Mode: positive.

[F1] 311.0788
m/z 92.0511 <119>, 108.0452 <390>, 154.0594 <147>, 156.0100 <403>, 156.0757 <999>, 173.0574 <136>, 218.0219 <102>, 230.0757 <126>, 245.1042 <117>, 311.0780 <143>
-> Likely Sulfadimethoxine, COc1cc(NS(=O)(=O)c2ccc(N)cc2)nc(OC)n1 (C12H14N4O4S, [M+H]+). This scan alone may not settle the call. Confidence 0.72. Elutes at 289 s.
Peak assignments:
311.0780 precursor
245.1042 C12H13N4O2+ (loss of H2O2S)
156.0757 C6H10N3O2+ (loss of C6H5NO2S)
154.0594 C6H8N3O2+ (loss of C6H7NO2S)
108.0452 C6H6NO+
Structure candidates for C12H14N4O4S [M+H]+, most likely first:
Sulfadimethoxine, COc1cc(NS(=O)(=O)c2ccc(N)cc2)nc(OC)n1 0.72
sulphamoprine, COc1cc(OC)nc(NS(=O)(=O)c2ccc(N)cc2)n1 0.08
Sulfadoxine, COc1ncnc(NS(=O)(=O)c2ccc(N)cc2)c1OC 0.05
not listed 0.15

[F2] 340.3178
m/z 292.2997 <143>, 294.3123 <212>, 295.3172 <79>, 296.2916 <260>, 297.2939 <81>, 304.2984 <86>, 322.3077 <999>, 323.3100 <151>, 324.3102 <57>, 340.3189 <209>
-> Ion formula probably C21H42NO2+. Confidence 0.55. Elutes at 475 s.
Peak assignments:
340.3189 precursor
322.3077 C21H40NO+ (loss of H2O)
304.2984 C21H38N+ (loss of 2 H2O)
296.2916 C19H38NO+ (loss of C2H4O)
294.3123 C20H40N+ (loss of CH2O2)
292.2997 C20H38N+ (loss of CH4O2)

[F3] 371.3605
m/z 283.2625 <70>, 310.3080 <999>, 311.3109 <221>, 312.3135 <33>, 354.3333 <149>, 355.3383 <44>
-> C22H47N2O2+; most likely C22H46N2O2 as [M+H]+. No structure assigned. Confidence 0.99. Elutes at 498 s.
Peak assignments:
354.3333 C22H44NO2+ (loss of NH3)
310.3080 C20H40NO+ (loss of C2H7NO)
283.2625 C18H35O2+ (loss of C4H12N2)
Structure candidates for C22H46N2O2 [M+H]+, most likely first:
N-[2-(2-hydroxyethylamino)ethyl]octadecanamide, CCCCCCCCCCCCCCCCCC(=O)NCCNCCO 0.30
N-(2-aminoethyl)-N-(2-hydroxyethyl)octadecanamide, CCCCCCCCCCCCCCCCCC(=O)N(CCN)CCO 0.03
not listed 0.67

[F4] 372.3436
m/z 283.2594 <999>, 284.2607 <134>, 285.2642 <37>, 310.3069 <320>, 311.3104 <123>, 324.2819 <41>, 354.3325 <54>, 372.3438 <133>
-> Ion formula probably C22H46NO3+. This scan alone may not settle the call. Some main peaks are unassigned, so the spectrum may be mixed. Elutes at 505 s.

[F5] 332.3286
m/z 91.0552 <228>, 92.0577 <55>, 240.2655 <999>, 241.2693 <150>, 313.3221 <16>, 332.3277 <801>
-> Composition C23H42N+; not identified further. This scan alone may not settle the call. Some main peaks are unassigned, so the spectrum may be mixed. Elutes at 506 s.

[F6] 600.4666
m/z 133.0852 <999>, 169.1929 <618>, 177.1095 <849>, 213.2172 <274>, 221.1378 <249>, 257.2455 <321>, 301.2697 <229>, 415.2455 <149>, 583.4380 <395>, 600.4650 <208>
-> [M+NH4]+ of C30H62O10; a weak lead is Polidocanol, CCCCCCCCCCCCOCCOCCOCCOCCOCCOCCOCCOCCOCCO or something close to it. Confidence 0.58. Elutes at 520 s.
Peak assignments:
600.4650 precursor
583.4380 C30H63O10+ (loss of NH3)
257.2455 C16H33O2+
221.1378 C10H21O5+
Structure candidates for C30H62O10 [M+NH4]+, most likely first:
Polidocanol, CCCCCCCCCCCCOCCOCCOCCOCCOCCOCCOCCOCCOCCO 0.58
not listed 0.42

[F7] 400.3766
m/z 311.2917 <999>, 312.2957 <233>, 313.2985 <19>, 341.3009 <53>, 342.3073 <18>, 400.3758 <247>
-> [M]+ of C24H50NO3; a weak lead is 2-hydroxyethyl-dimethyl-(2-octadecanoyloxyethyl)azanium, CCCCCCCCCCCCCCCCCC(=O)OCC[N+](C)(C)CCO or something close to it. Confidence 0.59. Elutes at 549 s.
Peak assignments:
400.3758 precursor
341.3009 C21H41O3+ (loss of C3H9N)
311.2917 C20H39O2+ (loss of C4H11NO)
Structure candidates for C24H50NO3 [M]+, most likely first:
2-hydroxyethyl-dimethyl-(2-octadecanoyloxyethyl)azanium, CCCCCCCCCCCCCCCCCC(=O)OCC[N+](C)(C)CCO 0.59
not listed 0.41

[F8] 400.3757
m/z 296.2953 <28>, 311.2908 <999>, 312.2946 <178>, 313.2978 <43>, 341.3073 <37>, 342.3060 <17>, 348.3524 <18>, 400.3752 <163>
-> [M]+ of C24H50NO3; a weak lead is 2-hydroxyethyl-dimethyl-(2-octadecanoyloxyethyl)azanium, CCCCCCCCCCCCCCCCCC(=O)OCC[N+](C)(C)CCO or something close to it. Confidence 0.59. Elutes at 551 s.
Peak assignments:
400.3752 precursor
311.2908 C20H39O2+ (loss of C4H11NO)
Structure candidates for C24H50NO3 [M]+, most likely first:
2-hydroxyethyl-dimethyl-(2-octadecanoyloxyethyl)azanium, CCCCCCCCCCCCCCCCCC(=O)OCC[N+](C)(C)CCO 0.59
not listed 0.41

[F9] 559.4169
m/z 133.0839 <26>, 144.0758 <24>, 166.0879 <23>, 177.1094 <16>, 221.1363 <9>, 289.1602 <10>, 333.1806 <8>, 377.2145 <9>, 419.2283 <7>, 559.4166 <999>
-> Ion formula probably C29H60NaO8+. Another ion of the same compound would help confirm this. Elutes at 607 s.

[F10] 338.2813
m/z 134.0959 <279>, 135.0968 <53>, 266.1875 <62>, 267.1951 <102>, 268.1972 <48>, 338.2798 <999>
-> Likely CC(C)(C)CC(C)(C)c1ccc(Nc2ccc(C(C)(C)C)cc2)cc1 (C24H35N, [M+H]+). Confidence 0.75. Elutes at 665 s.
Peak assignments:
266.1875 C19H24N+ (loss of C5H12)
134.0959 C9H12N+
Structure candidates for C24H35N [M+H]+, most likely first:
CC(C)(C)CC(C)(C)c1ccc(Nc2ccc(C(C)(C)C)cc2)cc1 0.75
not listed 0.25

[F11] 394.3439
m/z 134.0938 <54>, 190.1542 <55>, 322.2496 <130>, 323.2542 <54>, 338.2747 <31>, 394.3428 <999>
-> Tentatively DODPA, CC(C)(C)CC(C)(C)c1ccc(Nc2ccc(C(C)(C)CC(C)(C)C)cc2)cc1 (C28H43N, [M+H]+). Elutes at 719 s.

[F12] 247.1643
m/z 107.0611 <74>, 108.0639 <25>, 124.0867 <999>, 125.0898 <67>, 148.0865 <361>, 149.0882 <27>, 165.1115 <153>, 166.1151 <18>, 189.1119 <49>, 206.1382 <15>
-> Ion formula probably C12H19N6+. Confidence 0.74. Elutes at 857 s.
Peak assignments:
189.1119 C10H13N4+ (loss of C2H6N2)
165.1115 C8H13N4+ (loss of C4H6N2)
148.0865 C8H10N3+ (loss of C4H9N3)
124.0867 C6H10N3+ (loss of C6H9N3)
107.0611 C6H7N2+ (loss of C6H12N4)

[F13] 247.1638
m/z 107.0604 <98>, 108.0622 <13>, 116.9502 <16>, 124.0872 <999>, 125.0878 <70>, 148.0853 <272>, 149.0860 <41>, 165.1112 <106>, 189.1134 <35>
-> Ion formula probably C12H19N6+. Confidence 0.74. Elutes at 859 s.
Peak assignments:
148.0853 C8H10N3+ (loss of C4H9N3)
124.0872 C6H10N3+ (loss of C6H9N3)
107.0604 C6H7N2+ (loss of C6H12N4)

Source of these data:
Species named by the depositors: Homo sapiens
Instrument: maXis
Preparation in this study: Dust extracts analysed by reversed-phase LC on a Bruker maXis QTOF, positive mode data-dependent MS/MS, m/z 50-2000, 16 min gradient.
Health: no asthma
Material: child mattress dust
Study: Mattress Dust
